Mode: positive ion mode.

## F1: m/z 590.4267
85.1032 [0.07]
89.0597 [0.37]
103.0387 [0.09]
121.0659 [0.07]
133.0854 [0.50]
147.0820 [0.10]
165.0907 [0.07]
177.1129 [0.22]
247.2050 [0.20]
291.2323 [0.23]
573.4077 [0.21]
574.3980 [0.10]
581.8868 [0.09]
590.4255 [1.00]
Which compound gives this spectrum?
Likely CCCCCCCCCc1ccc(OCCOCCOCCOCCOCCOCCOCCOCCO)cc1 (C31H56O9, [M+NH4]+). Class: Phenol ethers. (p = 0.71). RT 384 s.
Peaks:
590.4255: precursor
291.2323: C19H31O2+ from *CCOCCOc1ccc(CCCCCCCCC)cc1
247.2050: C17H27O+ from *CCOc1ccc(CCCCCCCCC)cc1
165.0907: C10H13O2+
103.0387: C4H7O3+
Possible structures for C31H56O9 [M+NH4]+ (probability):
0.71 CCCCCCCCCc1ccc(OCCOCCOCCOCCOCCOCCOCCOCCO)cc1
0.29 not listed

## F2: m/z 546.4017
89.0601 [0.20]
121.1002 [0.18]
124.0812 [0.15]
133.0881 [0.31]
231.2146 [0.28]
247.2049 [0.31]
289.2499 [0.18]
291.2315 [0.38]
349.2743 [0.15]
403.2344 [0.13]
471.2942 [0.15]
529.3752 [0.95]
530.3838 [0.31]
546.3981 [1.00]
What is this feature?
Ion formula probably C29H56NO8+. (p = 0.58). RT 385 s.
Peaks:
546.3981: precursor
529.3752: C29H53O8+ (NH3 lost)
403.2344: C20H35O8+
291.2315: C19H31O2+
247.2049: C17H27O+
121.1002: C9H13+

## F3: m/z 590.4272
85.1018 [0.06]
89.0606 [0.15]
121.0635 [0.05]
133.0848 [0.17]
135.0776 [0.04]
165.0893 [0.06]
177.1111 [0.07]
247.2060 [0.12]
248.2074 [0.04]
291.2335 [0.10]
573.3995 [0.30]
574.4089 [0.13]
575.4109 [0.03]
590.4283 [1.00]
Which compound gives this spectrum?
C31H60NO9+; most likely C31H56O9 as [M+NH4]+. No structure assigned. (p = 0.76). RT 385 s.
Peaks:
590.4283: precursor
573.3995: C31H57O9+ (NH3 lost)
247.2060: C17H27O+
85.1018: C6H13+
Possible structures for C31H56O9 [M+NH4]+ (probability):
0.19 CCCCCCC(C)(C)c1ccc(OCCOCCOCCOCCOCCOCCOCCOCCO)cc1
0.18 CCCCCCCCCc1ccc(OCCOCCOCCOCCOCCOCCOCCOCCO)cc1
0.63 not listed

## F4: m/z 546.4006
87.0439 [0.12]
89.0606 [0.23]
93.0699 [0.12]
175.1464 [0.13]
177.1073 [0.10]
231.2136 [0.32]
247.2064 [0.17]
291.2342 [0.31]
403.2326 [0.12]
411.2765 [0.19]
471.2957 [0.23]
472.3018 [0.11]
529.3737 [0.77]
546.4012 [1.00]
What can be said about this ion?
Composition C29H56NO8+; not identified further. A better scan would help confirm this. RT 385 s.

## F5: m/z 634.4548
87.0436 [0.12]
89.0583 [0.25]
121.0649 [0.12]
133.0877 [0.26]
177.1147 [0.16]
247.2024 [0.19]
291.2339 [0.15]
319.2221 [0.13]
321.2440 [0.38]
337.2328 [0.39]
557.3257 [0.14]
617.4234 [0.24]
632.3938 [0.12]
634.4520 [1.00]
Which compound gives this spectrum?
Ion formula probably C33H64NO10+. RT 385 s.

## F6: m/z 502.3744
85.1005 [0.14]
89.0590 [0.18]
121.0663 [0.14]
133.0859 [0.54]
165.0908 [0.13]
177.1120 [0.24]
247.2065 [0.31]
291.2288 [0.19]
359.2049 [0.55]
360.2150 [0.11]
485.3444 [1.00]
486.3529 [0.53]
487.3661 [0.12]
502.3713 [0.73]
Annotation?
C27H52NO7+; most likely C27H48O7 as [M+NH4]+. No structure assigned. (p = 0.80). RT 386 s.
Peaks:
502.3713: precursor
485.3444: C27H49O7+ (NH3 lost)
359.2049: C18H31O7+
247.2065: C17H27O+
165.0908: C10H13O2+
85.1005: C6H13+
Possible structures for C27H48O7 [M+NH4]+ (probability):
0.50 CCCCCCC(C)(C)c1ccc(OCCOCCOCCOCCOCCOCCO)cc1
0.50 not listed

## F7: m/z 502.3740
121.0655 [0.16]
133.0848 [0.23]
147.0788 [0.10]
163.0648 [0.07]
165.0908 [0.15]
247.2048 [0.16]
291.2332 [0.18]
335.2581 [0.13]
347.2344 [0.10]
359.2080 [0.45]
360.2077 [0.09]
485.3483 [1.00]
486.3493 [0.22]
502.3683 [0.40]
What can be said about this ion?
C27H52NO7+; most likely C27H48O7 as [M+NH4]+. No structure assigned. (p = 0.80). RT 387 s.
Peaks:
502.3683: precursor
485.3483: C27H49O7+ (NH3 lost)
247.2048: C17H27O+
165.0908: C10H13O2+
121.0655: C8H9O+
Possible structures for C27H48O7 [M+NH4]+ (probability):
0.50 CCCCCCC(C)(C)c1ccc(OCCOCCOCCOCCOCCOCCO)cc1
0.50 not listed

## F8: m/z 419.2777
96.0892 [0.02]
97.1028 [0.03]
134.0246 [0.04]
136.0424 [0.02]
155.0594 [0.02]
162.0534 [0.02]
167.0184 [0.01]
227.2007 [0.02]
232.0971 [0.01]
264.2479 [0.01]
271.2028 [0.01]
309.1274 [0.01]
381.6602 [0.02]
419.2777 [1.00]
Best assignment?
Ion formula probably C23H40NaO5+. This ion alone may not settle the call. RT 387 s.

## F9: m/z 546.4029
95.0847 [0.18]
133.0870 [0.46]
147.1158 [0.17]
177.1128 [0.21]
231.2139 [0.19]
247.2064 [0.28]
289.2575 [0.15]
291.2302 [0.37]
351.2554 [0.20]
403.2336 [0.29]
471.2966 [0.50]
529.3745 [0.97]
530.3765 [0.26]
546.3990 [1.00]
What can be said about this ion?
C29H56NO8+; most likely C29H52O8 as [M+NH4]+. No structure assigned. A better scan would help confirm this. (p = 0.75). RT 387 s.
Peaks:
546.3990: precursor
529.3745: C29H53O8+ (NH3 lost)
403.2336: C20H35O8+
291.2302: C19H31O2+
247.2064: C17H27O+
147.1158: C11H15+
95.0847: C7H11+
Possible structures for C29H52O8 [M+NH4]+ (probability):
0.31 CCCCCCCCCc1ccc(OCCOCCOCCOCCOCCOCCOCCO)cc1
0.04 CCCCCCCCCc1ccccc1OCCOCCOCCOCCOCCOCCOCCO
0.65 not listed

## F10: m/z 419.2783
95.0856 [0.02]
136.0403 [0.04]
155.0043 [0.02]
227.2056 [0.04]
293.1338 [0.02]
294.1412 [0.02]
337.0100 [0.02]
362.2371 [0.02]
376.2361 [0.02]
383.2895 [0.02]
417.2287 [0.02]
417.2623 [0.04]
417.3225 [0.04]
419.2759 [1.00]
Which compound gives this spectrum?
Ion formula probably C23H40NaO5+. This ion alone may not settle the call. RT 389 s.

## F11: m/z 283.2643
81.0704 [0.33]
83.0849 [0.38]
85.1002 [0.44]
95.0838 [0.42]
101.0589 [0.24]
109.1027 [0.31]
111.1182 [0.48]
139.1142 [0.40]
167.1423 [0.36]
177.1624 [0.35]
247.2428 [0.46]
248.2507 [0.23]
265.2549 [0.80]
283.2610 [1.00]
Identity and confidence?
Composition C18H35O2+; not identified further. RT 389 s.

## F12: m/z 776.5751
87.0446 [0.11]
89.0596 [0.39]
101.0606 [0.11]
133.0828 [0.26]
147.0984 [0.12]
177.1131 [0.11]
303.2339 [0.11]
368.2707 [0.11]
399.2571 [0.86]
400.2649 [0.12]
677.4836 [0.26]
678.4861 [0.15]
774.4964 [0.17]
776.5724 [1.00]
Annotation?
[M+NH4]+ of C38H78O14; a weak lead is CCCCCCCCCCCCOCCOCCOCCOCCOCCOCCOCCOCCOCCOCCOCCOCCOCCO or something close to it. A better scan would help confirm this. (p = 0.61). RT 391 s.
Peaks:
776.5724: precursor
677.4836: C36H69O11+ (C2H13NO3 lost)
400.2649: C28H34NO+
399.2571: C18H39O9+
368.2707: C25H36O2+•
89.0596: C4H9O2+
87.0446: C4H7O2+
Possible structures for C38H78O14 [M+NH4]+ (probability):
0.61 CCCCCCCCCCCCOCCOCCOCCOCCOCCOCCOCCOCCOCCOCCOCCOCCOCCO
0.39 not listed

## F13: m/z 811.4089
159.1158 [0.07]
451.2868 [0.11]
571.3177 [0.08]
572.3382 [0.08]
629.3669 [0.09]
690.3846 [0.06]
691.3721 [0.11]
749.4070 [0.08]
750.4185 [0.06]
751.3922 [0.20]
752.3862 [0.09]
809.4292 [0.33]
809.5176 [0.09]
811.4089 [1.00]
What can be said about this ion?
Ion formula probably C41H63O16+. (p = 0.58). RT 391 s.
Peaks:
811.4089: precursor
751.3922: C39H59O14+ (C2H4O2 lost)
750.4185: C40H62O13+•
749.4070: C40H61O13+ (CH2O3 lost)
690.3846: C34H58O14+•
629.3669: C36H53O9+
451.2868: C22H43O9+
159.1158: C12H15+

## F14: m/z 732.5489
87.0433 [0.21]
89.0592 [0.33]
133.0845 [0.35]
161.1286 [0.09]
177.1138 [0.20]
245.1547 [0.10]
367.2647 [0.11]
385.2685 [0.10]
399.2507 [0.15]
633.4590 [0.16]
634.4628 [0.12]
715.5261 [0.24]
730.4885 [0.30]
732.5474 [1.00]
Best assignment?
Ion formula probably C36H78NO13+. A better scan would help confirm this. RT 392 s.

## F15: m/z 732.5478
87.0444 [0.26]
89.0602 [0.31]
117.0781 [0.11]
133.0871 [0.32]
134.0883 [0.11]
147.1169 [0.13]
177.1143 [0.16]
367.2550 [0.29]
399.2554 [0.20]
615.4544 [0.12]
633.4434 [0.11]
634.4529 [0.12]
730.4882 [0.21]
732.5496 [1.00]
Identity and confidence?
Ion formula probably C36H78NO13+. RT 393 s.

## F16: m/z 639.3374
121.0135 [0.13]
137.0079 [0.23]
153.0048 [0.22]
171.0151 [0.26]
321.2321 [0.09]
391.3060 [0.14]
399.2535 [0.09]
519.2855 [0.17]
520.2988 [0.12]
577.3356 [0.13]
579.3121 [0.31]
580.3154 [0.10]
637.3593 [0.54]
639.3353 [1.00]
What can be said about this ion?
Ion formula probably C31H52NaO12+. A better scan would help confirm this. RT 393 s.

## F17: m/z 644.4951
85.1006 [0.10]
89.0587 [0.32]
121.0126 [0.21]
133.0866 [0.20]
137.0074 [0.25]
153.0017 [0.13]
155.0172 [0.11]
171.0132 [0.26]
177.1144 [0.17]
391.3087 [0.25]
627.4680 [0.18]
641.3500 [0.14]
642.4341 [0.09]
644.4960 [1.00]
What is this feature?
Ion formula probably C32H70NO11+. Class: Organooxygen compounds. (p = 0.75). RT 394 s.
Peaks:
644.4960: precursor
627.4680: C32H67O11+ (NH3 lost)
177.1144: C11H15NO+•
171.0132: C3H7O8+
137.0074: C3H5O6+
133.0866: C6H13O3+
121.0126: C3H5O5+
89.0587: C4H9O2+
85.1006: C6H13+

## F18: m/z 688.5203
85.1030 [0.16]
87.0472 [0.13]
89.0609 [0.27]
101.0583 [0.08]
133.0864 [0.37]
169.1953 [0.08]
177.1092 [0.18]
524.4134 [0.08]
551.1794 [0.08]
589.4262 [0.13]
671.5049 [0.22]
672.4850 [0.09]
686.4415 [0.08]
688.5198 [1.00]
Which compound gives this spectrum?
Ion formula probably C34H74NO12+. RT 394 s.

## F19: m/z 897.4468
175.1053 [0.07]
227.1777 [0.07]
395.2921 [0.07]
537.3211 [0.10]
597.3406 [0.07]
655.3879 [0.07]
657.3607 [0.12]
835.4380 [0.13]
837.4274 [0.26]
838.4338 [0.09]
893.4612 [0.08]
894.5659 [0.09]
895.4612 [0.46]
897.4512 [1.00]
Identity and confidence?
Mass differences fit C2H4O2 to 837.4274. No confident formula. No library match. RT 394 s.

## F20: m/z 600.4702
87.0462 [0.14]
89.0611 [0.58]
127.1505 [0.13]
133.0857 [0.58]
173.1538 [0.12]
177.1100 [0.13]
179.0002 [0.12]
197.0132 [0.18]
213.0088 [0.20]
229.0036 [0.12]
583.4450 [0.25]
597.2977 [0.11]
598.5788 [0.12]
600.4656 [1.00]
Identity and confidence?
[M+NH4]+ of C30H62O10; a weak lead is Polidocanol, CCCCCCCCCCCCOCCOCCOCCOCCOCCOCCOCCOCCOCCO or something close to it. RT 394 s.

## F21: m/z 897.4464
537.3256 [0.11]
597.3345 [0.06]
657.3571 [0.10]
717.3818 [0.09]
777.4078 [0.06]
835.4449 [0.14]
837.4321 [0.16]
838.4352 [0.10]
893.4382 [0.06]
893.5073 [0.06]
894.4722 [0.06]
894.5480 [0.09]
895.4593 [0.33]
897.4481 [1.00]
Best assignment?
Ion formula probably C43H70NaO18+. A better scan would help confirm this. RT 395 s.

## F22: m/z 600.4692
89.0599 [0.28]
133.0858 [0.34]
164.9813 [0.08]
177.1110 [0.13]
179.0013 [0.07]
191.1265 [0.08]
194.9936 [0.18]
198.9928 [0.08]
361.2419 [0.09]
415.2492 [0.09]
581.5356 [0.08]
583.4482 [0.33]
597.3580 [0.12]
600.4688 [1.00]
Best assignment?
[M+NH4]+ of C30H62O10; a weak lead is Polidocanol, CCCCCCCCCCCCOCCOCCOCCOCCOCCOCCOCCOCCOCCO or something close to it. RT 396 s.

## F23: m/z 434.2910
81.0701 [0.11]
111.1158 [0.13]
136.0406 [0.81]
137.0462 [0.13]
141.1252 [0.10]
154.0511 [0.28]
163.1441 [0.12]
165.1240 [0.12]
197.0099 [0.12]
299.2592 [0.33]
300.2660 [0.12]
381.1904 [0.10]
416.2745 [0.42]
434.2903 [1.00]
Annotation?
Ion formula probably C25H40NO5+. RT 396 s.

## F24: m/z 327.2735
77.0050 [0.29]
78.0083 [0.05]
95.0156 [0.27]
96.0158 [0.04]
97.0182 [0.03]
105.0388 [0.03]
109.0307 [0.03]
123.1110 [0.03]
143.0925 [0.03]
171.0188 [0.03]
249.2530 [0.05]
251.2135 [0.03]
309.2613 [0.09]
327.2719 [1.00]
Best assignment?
Mass differences fit H2O to 309.2613. No confident formula. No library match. RT 397 s.

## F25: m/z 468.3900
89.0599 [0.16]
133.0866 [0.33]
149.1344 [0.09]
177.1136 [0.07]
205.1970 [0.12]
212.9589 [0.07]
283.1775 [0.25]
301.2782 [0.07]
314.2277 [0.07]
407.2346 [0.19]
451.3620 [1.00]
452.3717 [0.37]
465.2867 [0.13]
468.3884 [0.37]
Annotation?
C24H54NO7+; most likely C24H50O7 as [M+NH4]+. No structure assigned. A better scan would help confirm this. (p = 0.70). RT 397 s.
Peaks:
468.3884: precursor
451.3620: C24H51O7+ (NH3 lost)
Possible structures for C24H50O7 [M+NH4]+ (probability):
0.24 Hexaethylene glycol monododecyl ether, CCCCCCCCCCCCOCCOCCOCCOCCOCCOCCO
0.76 not listed

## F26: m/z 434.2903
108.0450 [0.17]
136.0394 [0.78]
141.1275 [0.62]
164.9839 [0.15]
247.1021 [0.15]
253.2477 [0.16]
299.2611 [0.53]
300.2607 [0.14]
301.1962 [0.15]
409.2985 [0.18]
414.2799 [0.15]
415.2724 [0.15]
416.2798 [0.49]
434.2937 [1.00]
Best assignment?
Mass differences fit H2O to 416.2798. Formula candidates: C25H40NO5+ 0.93. Under C25H40NO5+: fragment formulas: 416.2798 C25H38NO4+, 301.1962 C23H25+, 141.1275 C9H17O+, 136.0394 C7H6NO2+, 108.0450 C6H6NO+. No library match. RT 397 s.

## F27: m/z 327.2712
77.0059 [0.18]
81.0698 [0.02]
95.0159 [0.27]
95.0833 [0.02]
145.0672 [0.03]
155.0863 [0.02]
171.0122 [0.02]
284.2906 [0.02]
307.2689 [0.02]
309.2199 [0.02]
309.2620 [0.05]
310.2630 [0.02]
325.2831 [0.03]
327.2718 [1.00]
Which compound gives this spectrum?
Small ions: 81.0698 C6H9+. No confident formula. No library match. RT 397 s.

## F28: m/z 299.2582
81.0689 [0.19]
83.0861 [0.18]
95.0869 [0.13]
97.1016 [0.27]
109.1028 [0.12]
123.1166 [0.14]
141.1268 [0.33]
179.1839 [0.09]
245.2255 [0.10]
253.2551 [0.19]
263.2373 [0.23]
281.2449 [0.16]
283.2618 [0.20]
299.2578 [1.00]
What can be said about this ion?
C18H35O3+; most likely C18H34O3 as [M+H]+. No structure assigned. RT 399 s.

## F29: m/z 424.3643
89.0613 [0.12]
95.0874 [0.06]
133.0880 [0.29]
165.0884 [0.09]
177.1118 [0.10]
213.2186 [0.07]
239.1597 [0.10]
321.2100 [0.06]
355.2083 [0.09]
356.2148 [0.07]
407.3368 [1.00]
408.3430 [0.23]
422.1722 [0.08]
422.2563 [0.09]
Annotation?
Ion formula probably C22H50NO6+. A better scan would help confirm this. (p = 0.71). RT 399 s.
Peaks:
407.3368: C22H47O6+ (NH3 lost)

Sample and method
Source: Homo sapiens
MS platform: maXis impact HD
Extract: 90% ethanol-water
Method: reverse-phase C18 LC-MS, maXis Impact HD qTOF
Material: stool (fecal swab)
Dataset: American Gut Phase 1 - Metabolomics
MassIVE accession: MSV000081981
